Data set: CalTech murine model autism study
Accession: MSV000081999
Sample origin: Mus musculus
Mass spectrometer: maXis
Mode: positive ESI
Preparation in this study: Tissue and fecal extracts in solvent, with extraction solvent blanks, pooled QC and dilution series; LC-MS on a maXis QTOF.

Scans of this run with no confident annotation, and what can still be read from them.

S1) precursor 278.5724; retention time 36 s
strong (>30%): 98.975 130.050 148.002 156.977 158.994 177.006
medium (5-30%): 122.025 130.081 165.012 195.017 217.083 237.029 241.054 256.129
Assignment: No confident formula. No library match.

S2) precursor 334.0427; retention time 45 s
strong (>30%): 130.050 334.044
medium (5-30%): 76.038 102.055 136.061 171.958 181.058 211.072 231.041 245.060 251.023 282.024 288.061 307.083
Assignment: No confident formula. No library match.

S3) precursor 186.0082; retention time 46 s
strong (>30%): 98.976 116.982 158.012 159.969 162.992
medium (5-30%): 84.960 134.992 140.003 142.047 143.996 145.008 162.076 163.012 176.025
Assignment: Reads as calcium adduct ion (CaC6H7N2ONa+). (p = 0.91)
